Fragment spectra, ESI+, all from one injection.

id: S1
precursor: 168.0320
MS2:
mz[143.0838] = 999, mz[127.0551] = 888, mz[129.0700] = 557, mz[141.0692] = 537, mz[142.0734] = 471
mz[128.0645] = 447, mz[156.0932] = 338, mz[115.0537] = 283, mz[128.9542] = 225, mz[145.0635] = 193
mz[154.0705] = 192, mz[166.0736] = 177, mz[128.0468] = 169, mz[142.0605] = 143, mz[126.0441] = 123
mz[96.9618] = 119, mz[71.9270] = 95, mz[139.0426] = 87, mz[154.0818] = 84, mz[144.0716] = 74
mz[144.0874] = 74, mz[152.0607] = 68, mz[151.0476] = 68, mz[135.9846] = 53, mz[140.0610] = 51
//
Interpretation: No formula scored well. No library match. Eluted at 212 s.

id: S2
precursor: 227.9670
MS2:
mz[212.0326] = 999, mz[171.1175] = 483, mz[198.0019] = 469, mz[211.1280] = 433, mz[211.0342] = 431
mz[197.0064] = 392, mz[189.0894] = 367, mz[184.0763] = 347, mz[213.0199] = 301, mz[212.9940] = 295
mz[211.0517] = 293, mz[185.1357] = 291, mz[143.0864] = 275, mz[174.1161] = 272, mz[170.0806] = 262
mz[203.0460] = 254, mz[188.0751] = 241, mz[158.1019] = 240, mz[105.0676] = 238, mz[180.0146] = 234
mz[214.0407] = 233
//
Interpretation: No formula scored well. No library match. Eluted at 212 s.

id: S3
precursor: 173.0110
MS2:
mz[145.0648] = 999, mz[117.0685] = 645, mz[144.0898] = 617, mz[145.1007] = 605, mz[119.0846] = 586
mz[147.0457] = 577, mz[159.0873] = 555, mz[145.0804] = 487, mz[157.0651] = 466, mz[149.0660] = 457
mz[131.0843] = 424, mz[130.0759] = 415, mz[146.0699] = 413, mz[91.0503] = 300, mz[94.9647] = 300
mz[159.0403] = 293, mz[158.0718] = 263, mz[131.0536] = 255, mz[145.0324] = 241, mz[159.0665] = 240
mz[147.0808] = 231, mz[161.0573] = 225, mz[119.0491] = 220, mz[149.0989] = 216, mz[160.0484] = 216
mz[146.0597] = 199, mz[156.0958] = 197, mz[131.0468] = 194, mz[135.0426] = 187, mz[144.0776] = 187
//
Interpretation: Precursor loses C6H6 to 94.9647. No formula scored well. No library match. Eluted at 212 s.

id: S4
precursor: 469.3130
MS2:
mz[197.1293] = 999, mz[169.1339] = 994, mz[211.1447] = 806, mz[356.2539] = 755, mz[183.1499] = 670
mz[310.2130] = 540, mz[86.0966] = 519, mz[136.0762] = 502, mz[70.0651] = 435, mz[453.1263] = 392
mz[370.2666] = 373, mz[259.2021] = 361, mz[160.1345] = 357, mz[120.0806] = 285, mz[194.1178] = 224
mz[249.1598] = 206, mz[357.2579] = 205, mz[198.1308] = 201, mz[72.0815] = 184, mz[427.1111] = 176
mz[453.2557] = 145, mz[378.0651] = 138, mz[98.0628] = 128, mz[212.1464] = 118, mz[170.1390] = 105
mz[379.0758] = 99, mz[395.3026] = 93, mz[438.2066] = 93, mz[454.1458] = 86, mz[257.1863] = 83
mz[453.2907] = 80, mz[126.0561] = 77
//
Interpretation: Fragments with one fitting formula: 169.1339 C9H17N2O+, 136.0762 C8H10NO+, 120.0806 C8H10N+, 86.0966 C5H12N+, 72.0815 C4H10N+, 70.0651 C4H8N+. Possible markers: 136.0762 (tyrosine immonium), 120.0806 (phenylalanine immonium), 86.0966 (leucine or isoleucine immonium). No formula scored well. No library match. Eluted at 213 s.

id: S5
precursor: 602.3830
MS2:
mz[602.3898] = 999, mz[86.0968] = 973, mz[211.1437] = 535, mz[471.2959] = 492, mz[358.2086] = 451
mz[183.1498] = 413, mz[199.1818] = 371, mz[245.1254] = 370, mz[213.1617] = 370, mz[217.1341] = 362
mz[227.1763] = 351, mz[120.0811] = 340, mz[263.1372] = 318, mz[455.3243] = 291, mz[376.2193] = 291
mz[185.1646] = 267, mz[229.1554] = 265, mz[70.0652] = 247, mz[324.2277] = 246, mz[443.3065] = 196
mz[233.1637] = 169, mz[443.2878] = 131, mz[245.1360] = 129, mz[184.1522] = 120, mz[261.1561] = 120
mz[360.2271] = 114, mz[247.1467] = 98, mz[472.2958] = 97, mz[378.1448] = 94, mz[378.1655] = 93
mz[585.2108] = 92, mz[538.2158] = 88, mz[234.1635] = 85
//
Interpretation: Fragments with one fitting formula: 120.0811 C8H10N+, 86.0968 C5H12N+, 70.0652 C4H8N+. Possible markers: 120.0811 (phenylalanine immonium), 86.0968 (leucine or isoleucine immonium), 70.0652 (proline immonium). No formula scored well. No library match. Eluted at 213 s.

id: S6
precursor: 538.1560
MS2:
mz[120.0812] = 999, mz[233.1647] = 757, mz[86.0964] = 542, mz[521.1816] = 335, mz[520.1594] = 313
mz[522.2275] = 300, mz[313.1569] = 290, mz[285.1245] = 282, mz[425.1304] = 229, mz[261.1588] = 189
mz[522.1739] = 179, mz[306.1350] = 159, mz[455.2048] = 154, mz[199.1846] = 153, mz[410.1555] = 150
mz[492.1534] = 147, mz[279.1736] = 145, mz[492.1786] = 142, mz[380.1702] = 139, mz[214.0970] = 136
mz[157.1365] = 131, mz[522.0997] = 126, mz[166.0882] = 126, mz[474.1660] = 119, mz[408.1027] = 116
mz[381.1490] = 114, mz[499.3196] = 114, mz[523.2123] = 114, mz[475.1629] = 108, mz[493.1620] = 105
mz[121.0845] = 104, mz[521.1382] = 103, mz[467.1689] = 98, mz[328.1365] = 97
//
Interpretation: Fragments with one fitting formula: 120.0812 C8H10N+, 86.0964 C5H12N+. Possible markers: 120.0812 (phenylalanine immonium), 86.0964 (leucine or isoleucine immonium). No formula scored well. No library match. Eluted at 213 s.

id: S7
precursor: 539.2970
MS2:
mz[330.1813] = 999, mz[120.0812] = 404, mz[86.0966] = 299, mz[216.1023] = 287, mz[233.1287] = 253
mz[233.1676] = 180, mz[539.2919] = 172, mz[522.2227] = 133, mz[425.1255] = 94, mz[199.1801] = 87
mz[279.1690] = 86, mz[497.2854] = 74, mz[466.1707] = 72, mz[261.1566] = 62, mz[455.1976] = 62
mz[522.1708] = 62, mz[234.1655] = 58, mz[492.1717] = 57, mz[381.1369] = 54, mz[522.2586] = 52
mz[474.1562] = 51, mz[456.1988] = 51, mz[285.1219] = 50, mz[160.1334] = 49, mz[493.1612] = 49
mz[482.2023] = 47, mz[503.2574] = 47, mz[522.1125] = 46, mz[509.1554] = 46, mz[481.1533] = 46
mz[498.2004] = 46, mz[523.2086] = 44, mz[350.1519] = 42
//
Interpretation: Fragments with one fitting formula: 120.0812 C8H10N+, 86.0966 C5H12N+. Possible markers: 120.0812 (phenylalanine immonium), 86.0966 (leucine or isoleucine immonium). No formula scored well. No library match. Eluted at 213 s.

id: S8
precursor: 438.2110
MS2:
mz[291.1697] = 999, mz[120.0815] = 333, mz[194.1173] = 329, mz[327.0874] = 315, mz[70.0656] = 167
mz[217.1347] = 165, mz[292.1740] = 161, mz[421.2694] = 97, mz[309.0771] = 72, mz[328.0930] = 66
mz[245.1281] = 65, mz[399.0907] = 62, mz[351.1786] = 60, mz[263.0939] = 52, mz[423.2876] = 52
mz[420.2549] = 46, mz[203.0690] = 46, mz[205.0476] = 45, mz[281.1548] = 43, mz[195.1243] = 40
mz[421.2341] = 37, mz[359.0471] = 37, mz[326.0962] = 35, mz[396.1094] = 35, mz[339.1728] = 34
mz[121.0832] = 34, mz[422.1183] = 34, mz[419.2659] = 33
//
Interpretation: Fragments with one fitting formula: 120.0815 C8H10N+, 70.0656 C4H8N+. Possible markers: 120.0815 (phenylalanine immonium), 70.0656 (proline immonium). No formula scored well. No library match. Eluted at 213 s.

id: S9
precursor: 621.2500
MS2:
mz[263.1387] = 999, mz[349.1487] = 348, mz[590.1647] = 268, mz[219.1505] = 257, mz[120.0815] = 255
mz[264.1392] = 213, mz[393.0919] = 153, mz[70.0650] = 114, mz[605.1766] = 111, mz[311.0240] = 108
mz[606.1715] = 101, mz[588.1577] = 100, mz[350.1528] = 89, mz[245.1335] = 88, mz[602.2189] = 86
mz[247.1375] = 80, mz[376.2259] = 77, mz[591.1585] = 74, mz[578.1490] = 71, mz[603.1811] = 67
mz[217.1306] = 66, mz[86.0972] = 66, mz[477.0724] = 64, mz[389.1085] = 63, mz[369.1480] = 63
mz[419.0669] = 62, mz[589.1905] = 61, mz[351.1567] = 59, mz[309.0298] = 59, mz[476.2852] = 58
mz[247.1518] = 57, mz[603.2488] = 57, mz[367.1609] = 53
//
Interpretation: Fragments with one fitting formula: 120.0815 C8H10N+, 86.0972 C5H12N+, 70.0650 C4H8N+. Possible markers: 120.0815 (phenylalanine immonium). No formula scored well. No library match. Eluted at 214 s.

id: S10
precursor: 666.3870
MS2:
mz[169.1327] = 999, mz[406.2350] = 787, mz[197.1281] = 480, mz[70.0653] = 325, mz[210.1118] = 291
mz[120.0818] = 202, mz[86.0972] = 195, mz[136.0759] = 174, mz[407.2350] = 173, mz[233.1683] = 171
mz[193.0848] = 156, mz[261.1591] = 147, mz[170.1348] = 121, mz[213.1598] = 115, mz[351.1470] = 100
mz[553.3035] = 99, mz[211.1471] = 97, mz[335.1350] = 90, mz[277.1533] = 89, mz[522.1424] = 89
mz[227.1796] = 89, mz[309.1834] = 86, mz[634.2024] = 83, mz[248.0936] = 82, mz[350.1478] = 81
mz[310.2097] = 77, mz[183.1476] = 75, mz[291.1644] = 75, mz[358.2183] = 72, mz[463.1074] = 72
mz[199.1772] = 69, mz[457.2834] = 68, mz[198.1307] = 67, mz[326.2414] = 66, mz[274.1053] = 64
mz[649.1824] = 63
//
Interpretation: Fragments with one fitting formula: 136.0759 C8H10NO+, 120.0818 C8H10N+, 86.0972 C5H12N+, 70.0653 C4H8N+. Possible markers: 136.0759 (tyrosine immonium), 120.0818 (phenylalanine immonium), 86.0972 (leucine or isoleucine immonium). No formula scored well. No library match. Eluted at 215 s.

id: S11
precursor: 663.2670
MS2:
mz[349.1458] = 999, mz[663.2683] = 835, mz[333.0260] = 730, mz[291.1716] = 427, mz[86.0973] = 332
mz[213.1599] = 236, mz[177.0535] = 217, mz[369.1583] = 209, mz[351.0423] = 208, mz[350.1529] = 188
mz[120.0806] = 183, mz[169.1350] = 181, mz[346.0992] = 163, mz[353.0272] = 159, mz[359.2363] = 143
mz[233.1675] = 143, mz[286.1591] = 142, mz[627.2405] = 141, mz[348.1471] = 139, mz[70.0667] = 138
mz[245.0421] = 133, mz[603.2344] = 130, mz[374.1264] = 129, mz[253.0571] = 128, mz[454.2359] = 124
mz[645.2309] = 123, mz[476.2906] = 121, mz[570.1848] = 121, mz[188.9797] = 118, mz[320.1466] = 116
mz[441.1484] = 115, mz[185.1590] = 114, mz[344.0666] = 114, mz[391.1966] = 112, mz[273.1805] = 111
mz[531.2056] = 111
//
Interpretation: Fragments with one fitting formula: 120.0806 C8H10N+, 86.0973 C5H12N+. Possible markers: 120.0806 (phenylalanine immonium), 86.0973 (leucine or isoleucine immonium). No formula scored well. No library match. Eluted at 216 s.

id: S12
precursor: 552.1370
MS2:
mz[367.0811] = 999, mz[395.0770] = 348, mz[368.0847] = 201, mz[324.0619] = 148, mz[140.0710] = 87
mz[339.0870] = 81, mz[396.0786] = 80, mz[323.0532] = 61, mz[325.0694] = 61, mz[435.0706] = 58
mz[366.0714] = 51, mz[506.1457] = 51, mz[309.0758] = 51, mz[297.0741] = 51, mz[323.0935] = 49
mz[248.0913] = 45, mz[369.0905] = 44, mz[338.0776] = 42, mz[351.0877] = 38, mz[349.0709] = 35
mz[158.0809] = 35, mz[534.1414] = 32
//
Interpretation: Ion formula probably C24H26NO14+. Confidence 0.51. Eluted at 216 s.
Peak assignments: 435.0706: C23H15O9+; 395.0770: C21H15O8+; 367.0811: C20H15O7+; 339.0870: C19H15O6+; 323.0935: C19H15O5+; 309.0758: C18H13O5+; 248.0913: C13H14NO4+; 140.0710: C7H10NO2+

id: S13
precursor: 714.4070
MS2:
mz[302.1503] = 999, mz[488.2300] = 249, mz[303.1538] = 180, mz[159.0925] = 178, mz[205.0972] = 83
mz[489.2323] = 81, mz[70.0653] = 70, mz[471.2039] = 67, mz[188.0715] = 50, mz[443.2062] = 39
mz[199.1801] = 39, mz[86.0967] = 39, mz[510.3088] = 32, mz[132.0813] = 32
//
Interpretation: Fragments with one fitting formula: 159.0925 C10H11N2+, 70.0653 C4H8N+. Possible markers: 159.0925 (tryptophan immonium). No formula scored well. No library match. Eluted at 216 s.

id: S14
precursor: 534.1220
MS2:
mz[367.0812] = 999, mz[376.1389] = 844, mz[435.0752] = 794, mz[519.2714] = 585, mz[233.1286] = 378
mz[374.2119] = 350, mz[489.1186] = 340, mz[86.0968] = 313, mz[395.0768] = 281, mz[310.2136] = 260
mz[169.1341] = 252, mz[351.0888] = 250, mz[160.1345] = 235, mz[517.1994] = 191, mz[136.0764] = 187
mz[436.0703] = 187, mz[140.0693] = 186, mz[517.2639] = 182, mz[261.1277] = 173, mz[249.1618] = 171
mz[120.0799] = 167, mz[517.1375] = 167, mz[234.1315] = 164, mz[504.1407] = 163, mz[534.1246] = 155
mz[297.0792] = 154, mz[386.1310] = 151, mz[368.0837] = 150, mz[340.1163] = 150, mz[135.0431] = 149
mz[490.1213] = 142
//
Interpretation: Fragments with one fitting formula: 169.1341 C9H17N2O+, 136.0764 C8H10NO+, 86.0968 C5H12N+. Possible markers: 136.0764 (tyrosine immonium), 86.0968 (leucine or isoleucine immonium). No formula scored well. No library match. Eluted at 217 s.

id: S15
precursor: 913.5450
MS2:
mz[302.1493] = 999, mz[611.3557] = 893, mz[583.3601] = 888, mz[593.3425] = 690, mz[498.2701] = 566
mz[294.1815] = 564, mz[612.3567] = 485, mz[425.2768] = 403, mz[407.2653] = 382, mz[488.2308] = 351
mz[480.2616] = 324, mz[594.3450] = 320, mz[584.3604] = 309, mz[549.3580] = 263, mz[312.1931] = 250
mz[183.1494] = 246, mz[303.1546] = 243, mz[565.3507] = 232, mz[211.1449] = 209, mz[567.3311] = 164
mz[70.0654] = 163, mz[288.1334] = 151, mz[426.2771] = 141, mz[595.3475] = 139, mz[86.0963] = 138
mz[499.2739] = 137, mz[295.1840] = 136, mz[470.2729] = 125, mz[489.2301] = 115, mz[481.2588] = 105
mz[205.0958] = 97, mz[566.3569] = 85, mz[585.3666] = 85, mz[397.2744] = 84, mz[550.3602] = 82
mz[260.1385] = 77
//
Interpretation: Fragments with one fitting formula: 86.0963 C5H12N+, 70.0654 C4H8N+. Possible markers: 70.0654 (proline immonium). No formula scored well. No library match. Eluted at 217 s.

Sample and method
Source: Lecanicillium psalliotae
Mass spectrometer: Xevo TQ MS
Strain: H35
Medium: oats
Project: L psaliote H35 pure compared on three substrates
Tags: Hyperparasite fungi
